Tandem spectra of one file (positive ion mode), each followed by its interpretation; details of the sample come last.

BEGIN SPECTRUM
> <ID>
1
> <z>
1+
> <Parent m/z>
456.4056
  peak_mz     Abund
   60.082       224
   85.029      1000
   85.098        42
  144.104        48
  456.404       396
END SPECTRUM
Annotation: Best ion formula, uncertain: C27H54NO4+. This scan alone may not settle the call. RT = 3.1 min

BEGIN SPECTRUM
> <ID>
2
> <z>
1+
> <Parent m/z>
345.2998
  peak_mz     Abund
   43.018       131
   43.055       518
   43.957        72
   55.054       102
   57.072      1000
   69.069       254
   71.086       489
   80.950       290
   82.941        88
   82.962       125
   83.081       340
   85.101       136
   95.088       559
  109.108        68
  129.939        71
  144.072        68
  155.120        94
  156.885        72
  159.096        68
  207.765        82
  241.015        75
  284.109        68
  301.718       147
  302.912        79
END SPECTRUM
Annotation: Best ion formula, uncertain: C20H41O4+. Some main peaks are unassigned, so the spectrum may be mixed. RT = 3.1 min

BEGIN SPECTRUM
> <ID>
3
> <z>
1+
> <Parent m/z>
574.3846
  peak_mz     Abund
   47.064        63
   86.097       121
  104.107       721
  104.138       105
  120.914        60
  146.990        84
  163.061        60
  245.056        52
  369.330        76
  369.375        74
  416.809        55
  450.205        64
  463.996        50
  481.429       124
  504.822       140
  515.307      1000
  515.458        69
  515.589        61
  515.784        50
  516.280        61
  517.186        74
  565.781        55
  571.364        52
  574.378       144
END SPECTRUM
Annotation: Fragment formulas: 104.107 C5H14NO+, 86.097 C5H12N+. Ion formula C28H58NNaO7P+; adduct and structure open. RT = 3.1 min

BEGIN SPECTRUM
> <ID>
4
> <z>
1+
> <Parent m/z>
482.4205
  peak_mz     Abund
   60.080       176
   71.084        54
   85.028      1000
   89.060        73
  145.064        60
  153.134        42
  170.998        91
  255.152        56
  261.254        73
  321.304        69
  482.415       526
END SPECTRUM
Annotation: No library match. Candidate ion formulas, none certain: C29H56NO4+ (48% of fragment height). Small ions: 89.060 C4H9O2+, 85.028 C4H5O2+, 60.080 C3H10N+. RT = 3.1 min

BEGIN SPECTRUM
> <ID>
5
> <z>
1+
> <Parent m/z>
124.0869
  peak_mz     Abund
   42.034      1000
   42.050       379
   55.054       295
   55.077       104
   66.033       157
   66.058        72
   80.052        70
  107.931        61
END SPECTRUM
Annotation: Ion C6H10N3+, likely [M+H]+ of C6H9N3; structure open. RT = 3.1 min

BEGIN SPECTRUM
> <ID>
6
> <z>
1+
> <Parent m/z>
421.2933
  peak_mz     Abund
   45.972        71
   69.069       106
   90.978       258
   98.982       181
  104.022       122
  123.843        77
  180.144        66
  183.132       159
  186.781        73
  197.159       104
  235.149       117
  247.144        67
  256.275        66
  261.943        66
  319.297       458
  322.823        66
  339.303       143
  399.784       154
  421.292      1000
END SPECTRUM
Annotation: Ion formula C23H42NaO5+; adduct and structure open. This ion alone may not settle the call. RT = 3.2 min

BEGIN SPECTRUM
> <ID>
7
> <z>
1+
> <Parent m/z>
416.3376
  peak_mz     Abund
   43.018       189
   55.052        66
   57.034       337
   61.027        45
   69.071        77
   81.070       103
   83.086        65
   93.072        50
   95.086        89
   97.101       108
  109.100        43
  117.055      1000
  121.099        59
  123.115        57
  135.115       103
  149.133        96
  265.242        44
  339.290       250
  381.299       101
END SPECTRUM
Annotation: Main product ions: 339.290 C21H39O3+, 117.055 C5H9O3+, 97.101 C7H13+, 81.070 C6H9+, 57.034 C3H5O+, 43.018 C2H3O+. Best ion formula, uncertain: C23H46NO5+. RT = 3.2 min

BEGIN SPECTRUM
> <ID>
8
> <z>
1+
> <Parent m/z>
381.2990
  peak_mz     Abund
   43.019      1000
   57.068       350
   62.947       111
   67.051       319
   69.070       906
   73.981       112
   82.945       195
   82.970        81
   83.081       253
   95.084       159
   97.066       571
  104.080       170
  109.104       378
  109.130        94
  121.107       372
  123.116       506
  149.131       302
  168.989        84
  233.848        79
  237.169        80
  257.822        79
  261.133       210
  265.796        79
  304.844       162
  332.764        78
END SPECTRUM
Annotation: Best ion formula, uncertain: C23H41O4+. Some main peaks are unassigned, so the spectrum may be mixed. RT = 3.2 min

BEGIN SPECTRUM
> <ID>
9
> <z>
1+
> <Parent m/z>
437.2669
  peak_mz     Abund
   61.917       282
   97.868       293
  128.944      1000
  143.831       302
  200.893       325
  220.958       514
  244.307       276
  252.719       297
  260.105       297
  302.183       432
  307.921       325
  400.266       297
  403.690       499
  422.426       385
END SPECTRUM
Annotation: Best ion formula, uncertain: C23H42KO5+. This ion alone may not settle the call. Some main peaks are unassigned, so the spectrum may be mixed. RT = 3.2 min

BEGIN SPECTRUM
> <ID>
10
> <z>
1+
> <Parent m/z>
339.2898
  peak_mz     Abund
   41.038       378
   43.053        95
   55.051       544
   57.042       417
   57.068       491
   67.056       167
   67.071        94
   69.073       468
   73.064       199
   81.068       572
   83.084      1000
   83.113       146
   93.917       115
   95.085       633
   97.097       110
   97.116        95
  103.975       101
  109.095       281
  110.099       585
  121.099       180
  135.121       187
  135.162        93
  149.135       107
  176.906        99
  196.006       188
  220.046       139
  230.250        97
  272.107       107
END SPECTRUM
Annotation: Ion formula C21H39O3+; adduct and structure open. Possibly formed in the source. Some main peaks are unassigned, so the spectrum may be mixed. RT = 3.2 min

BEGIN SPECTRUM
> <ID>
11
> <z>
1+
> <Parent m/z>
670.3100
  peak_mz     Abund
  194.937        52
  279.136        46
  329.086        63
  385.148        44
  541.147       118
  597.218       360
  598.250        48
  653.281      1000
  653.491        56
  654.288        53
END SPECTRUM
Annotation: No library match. Candidate ion formulas, none certain: C36H43F3N3O6+ (75% of fragment height). Mass differences fit NH3 to 653.281. RT = 3.2 min

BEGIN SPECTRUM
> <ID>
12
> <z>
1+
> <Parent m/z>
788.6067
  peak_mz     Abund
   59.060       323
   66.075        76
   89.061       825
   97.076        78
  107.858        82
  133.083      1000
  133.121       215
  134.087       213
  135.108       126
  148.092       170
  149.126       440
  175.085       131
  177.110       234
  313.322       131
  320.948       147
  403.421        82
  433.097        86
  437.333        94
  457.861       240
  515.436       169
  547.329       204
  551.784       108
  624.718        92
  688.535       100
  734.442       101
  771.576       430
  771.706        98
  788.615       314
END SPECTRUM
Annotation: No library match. Formula: undetermined. Mass differences fit NH3 to 771.576. Small ions: 97.076 C5H9N2+, 59.060 C2H7N2+. RT = 3.2 min

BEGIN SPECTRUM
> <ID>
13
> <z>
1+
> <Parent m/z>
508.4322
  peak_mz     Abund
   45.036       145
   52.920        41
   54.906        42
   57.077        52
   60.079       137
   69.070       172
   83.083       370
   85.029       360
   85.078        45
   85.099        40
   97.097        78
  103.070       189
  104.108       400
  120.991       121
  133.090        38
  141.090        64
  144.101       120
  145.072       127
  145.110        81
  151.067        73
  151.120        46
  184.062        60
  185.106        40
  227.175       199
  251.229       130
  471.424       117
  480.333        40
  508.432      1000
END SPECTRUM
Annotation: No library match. Formula: undetermined. Small ions: 104.108 C5H14NO+, 85.029 C4H5O2+, 69.070 C5H9+. RT = 3.2 min

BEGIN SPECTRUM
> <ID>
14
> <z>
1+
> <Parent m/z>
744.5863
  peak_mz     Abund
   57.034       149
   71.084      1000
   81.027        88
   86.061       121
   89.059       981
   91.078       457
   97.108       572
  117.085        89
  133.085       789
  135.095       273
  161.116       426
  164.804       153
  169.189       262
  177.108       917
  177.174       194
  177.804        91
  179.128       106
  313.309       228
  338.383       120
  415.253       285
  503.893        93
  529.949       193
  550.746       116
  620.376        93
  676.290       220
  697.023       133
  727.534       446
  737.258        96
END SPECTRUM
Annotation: Best ion formula, uncertain: C38H82NO12+. RT = 3.2 min

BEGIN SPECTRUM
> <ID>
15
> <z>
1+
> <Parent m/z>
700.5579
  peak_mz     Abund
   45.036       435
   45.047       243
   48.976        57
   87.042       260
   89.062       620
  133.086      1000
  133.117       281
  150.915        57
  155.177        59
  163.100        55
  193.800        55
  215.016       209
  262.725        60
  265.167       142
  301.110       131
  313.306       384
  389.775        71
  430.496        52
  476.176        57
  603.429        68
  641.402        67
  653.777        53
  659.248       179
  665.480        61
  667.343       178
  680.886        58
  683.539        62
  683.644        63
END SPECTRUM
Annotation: Tentatively CCCCCCCCCCCCCCCCOCCOCCOCCOCCOCCOCCOCCOCCOCCOCCO or a related isomer (C36H74O11, [M+NH4]+). Some main peaks are unassigned, so the spectrum may be mixed. RT = 3.3 min

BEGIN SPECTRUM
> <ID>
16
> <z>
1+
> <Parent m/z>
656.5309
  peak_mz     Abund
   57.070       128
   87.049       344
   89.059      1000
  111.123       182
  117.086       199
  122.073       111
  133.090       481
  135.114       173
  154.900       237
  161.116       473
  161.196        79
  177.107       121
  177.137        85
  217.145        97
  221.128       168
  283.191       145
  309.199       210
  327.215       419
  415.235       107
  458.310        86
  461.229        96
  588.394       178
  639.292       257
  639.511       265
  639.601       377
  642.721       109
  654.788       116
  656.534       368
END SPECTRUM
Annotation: Tentatively CCCCCCCCCCCCCCCCOCCOCCOCCOCCOCCOCCOCCOCCOCCO or a related isomer (C34H70O10, [M+NH4]+). Some main peaks are unassigned, so the spectrum may be mixed. RT = 3.3 min

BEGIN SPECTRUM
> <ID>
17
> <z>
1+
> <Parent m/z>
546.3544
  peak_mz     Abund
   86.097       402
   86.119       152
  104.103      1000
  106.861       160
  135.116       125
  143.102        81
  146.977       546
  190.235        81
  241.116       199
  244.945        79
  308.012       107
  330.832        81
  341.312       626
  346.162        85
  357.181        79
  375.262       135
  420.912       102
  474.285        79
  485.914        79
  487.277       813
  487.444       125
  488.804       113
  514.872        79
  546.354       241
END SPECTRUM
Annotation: Assigned ions: 487.277 C23H45NaO7P+, 357.181 C16H31NaO5P+, 135.116 C10H15+, 86.097 C5H12N+. Ion formula C26H54NNaO7P+; adduct and structure open. RT = 3.3 min

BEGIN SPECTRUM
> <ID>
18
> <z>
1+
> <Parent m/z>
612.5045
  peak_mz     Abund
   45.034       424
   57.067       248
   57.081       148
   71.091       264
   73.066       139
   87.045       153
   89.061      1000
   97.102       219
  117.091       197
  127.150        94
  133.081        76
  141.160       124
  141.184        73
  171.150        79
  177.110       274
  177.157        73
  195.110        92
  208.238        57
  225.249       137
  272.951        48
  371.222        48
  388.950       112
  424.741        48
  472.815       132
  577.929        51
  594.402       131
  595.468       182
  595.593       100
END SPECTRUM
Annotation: Best ion formula, uncertain: C32H70NO9+. Some main peaks are unassigned, so the spectrum may be mixed. RT = 3.3 min

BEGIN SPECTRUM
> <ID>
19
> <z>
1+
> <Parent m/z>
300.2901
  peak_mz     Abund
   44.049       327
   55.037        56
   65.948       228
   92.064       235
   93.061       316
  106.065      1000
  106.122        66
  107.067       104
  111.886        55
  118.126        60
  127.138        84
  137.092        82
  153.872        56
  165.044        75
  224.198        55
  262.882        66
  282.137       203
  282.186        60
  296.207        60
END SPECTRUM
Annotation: Ion formula C18H38NO2+; adduct and structure open. RT = 3.3 min

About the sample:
Source: Canis lupus familiaris
Material: duodenum contents (pooled)
Method: LC-QTOF CSH column, positive mode, MS/MS
Dataset: Metabolomics Workbench ST000328 - GNPS - Primary metabolites at different points along dog gastrointestinal tract (CSH chromatography)
Keywords: Metabolomics Workbench, ST000328, Metabolomics
